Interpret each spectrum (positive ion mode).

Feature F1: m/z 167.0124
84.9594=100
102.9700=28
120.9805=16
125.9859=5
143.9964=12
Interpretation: Reads as inorganic or metal-containing ion. RT 162 s.

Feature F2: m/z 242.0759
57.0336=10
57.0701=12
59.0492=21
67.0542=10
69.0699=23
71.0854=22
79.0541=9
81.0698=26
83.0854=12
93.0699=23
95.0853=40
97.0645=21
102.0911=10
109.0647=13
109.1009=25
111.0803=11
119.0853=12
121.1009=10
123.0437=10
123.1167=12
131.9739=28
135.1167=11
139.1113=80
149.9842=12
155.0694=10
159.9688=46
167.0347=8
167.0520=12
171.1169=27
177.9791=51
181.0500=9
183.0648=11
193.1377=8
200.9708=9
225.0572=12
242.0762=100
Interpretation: Low-mass fragments fit 59.0492 C3H7O+, 57.0701 C4H9+, 57.0336 C3H5O+. RT 142 s.

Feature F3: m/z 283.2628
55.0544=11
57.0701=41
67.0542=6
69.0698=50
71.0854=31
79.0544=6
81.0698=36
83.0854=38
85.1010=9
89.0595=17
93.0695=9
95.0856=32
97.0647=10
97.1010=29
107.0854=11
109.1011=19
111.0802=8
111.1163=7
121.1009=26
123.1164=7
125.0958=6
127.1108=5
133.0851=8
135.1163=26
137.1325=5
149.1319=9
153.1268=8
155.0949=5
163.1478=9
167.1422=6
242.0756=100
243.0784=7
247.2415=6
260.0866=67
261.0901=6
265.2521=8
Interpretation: Ion formula C18H35O2+; adduct and structure open. RT 162 s.
Peaks:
- m/z 55.0544 C4H7+
- m/z 57.0701 C4H9+
- m/z 67.0542 C5H7+
- m/z 69.0698 C5H9+
- m/z 71.0854 C5H11+
- m/z 79.0544 C6H7+
- m/z 81.0698 C6H9+
- m/z 83.0854 C6H11+
- m/z 85.1010 C6H13+ loss of C12H22O2
- m/z 93.0695 C7H9+ loss of C11H26O2
- m/z 95.0856 C7H11+ loss of C11H24O2
- m/z 97.0647 C6H9O+ loss of C12H26O
- m/z 97.1010 C7H13+ loss of C11H22O2
- m/z 107.0854 C8H11+ loss of C10H24O2
- m/z 109.1011 C8H13+ loss of C10H22O2
- m/z 111.0802 C7H11O+ loss of C11H24O
- m/z 111.1163 C8H15+ loss of C10H20O2
- m/z 121.1009 C9H13+ loss of C9H22O2
- m/z 123.1164 C9H15+ loss of C9H20O2
- m/z 125.0958 C8H13O+ loss of C10H22O
- m/z 127.1108 C8H15O+ loss of C10H20O
- m/z 135.1163 C10H15+ loss of C8H20O2
- m/z 137.1325 C10H17+ loss of C8H18O2
- m/z 149.1319 C11H17+ loss of C7H18O2
- m/z 153.1268 C10H17O+ loss of C8H18O
- m/z 167.1422 C11H19O+ loss of C7H16O
- m/z 247.2415 C18H31+ loss of 2 H2O
- m/z 265.2521 C18H33O+ loss of H2O

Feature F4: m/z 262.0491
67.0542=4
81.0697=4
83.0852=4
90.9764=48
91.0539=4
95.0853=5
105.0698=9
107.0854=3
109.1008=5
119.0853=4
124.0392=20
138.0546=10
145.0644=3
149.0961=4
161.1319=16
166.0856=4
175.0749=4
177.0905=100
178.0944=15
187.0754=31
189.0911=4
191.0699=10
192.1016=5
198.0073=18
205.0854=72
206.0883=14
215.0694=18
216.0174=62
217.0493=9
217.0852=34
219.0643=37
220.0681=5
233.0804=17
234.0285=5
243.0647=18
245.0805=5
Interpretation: Reads as calcium adduct ion (CaC7H15N4O2Cl+). RT 152 s.

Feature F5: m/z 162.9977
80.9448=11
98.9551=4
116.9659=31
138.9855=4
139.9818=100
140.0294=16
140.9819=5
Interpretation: Reads as inorganic or metal-containing ion. This scan alone may not settle the call. RT 143 s.

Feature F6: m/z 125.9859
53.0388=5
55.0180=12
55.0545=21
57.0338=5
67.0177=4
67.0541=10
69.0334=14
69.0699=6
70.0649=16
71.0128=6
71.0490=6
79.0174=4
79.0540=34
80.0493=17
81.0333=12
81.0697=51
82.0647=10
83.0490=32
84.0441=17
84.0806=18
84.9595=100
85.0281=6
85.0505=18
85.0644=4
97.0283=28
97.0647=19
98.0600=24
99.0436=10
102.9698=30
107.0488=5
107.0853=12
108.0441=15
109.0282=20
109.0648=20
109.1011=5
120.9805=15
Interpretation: Not annotated. RT 157 s.

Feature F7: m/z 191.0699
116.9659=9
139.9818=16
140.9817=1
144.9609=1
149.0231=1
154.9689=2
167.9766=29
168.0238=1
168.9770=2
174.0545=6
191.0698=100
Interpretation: Best ion formula, uncertain: C11H11O3+. This scan alone may not settle the call. RT 147 s.

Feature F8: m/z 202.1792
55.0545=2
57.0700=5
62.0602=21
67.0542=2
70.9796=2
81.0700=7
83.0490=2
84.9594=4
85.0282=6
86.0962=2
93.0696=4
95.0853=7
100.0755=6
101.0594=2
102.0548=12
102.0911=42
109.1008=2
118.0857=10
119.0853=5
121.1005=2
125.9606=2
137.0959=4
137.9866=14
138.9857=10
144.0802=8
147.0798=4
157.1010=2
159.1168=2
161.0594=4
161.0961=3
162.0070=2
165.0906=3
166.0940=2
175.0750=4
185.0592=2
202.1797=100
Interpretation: Best ion formula, uncertain: C11H24NO2+. RT 152 s.
Peaks:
- m/z 55.0545 C4H7+ loss of C7H17NO2
- m/z 57.0700 C4H9+ loss of C7H15NO2
- m/z 62.0602 C2H8NO+ loss of C9H16O
- m/z 67.0542 C5H7+ loss of C6H17NO2
- m/z 81.0700 C6H9+ loss of C5H15NO2
- m/z 83.0490 C5H7O+ loss of C6H17NO
- m/z 85.0282 C4H5O2+ loss of C7H19N
- m/z 86.0962 C5H12N+ loss of C6H12O2
- m/z 93.0696 C7H9+ loss of C4H15NO2
- m/z 95.0853 C7H11+ loss of C4H13NO2
- m/z 100.0755 C5H10NO+ loss of C6H14O
- m/z 102.0548 C4H8NO2+ loss of C7H16
- m/z 102.0911 C5H12NO+ loss of C6H12O
- m/z 109.1008 C8H13+ loss of C3H11NO2
- m/z 118.0857 C5H12NO2+ loss of C6H12
- m/z 121.1005 C9H13+ loss of C2H11NO2
- m/z 202.1797 C11H24NO2+ precursor
Candidates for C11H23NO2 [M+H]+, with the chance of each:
- 4-Hydroxy-1-(2-hydroxyethyl)-2,2,6,6-tetramethylpiperidine, CC1(C)CC(O)CC(C)(C)N1CCO, p=0.32
- something else, p=0.68

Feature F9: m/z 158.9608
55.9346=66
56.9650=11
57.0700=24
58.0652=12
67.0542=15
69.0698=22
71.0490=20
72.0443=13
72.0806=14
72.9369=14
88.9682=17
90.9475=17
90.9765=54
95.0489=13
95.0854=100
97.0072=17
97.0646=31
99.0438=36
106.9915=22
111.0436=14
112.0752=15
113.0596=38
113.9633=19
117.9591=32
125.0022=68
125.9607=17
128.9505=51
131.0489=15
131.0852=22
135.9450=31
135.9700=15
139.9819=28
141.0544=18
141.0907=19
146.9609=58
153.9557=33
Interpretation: Reads as iron adduct ion (FeC3H5NO3+). RT 152 s.

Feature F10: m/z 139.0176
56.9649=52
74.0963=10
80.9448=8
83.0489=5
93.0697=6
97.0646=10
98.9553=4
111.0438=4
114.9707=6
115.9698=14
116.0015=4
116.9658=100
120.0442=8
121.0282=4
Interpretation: Not annotated. RT 157 s.

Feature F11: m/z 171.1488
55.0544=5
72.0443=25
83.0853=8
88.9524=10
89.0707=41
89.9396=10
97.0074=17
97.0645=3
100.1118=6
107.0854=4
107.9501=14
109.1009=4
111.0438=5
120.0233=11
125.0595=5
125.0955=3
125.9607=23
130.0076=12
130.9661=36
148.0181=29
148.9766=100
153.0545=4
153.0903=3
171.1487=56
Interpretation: Ion formula C9H19N2O+; adduct and structure open. This scan alone may not settle the call. Some main peaks are unassigned, so the spectrum may be mixed. RT 144 s.

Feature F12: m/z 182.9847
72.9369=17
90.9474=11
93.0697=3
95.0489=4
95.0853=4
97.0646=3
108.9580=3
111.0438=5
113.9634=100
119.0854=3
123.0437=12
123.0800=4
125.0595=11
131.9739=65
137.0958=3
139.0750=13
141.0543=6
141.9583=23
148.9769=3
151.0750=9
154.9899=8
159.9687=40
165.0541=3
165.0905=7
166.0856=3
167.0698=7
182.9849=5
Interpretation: Reads as iron adduct ion (FeC5H7N2O2+). This scan alone may not settle the call. RT 149 s.

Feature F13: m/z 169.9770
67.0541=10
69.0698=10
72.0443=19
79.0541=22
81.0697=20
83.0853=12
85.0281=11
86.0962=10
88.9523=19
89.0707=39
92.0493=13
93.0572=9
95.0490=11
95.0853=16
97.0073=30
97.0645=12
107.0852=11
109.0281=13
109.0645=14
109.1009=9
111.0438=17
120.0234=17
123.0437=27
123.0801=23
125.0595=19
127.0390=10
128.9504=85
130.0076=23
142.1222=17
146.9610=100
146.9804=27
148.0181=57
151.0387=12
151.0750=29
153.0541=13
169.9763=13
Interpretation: Unknown. RT 146 s.

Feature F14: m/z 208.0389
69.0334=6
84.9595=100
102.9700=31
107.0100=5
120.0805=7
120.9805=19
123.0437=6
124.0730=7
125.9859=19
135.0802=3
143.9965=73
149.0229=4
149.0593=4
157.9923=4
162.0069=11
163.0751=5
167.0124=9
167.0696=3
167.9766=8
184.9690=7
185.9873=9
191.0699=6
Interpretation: Reads as calcium adduct ion (CaC7H10N3O2+). This scan alone may not settle the call. RT 162 s.

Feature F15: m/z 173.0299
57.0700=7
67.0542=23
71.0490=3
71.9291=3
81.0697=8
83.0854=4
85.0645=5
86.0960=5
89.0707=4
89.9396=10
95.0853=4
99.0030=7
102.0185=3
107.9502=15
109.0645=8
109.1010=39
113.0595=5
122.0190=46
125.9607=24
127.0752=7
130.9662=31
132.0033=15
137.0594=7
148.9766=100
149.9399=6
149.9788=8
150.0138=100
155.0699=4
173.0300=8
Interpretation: No annotation. RT 155 s.

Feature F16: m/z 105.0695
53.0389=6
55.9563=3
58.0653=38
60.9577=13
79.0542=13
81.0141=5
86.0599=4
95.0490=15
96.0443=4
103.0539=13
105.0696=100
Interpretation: Ion formula C8H9+; adduct and structure open. RT 146 s.

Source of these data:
Mass spectrometer: Q Exactive
Run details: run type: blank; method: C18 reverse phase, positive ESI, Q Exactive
Dataset: Chemical and Genetic Fungal Diversity
Repository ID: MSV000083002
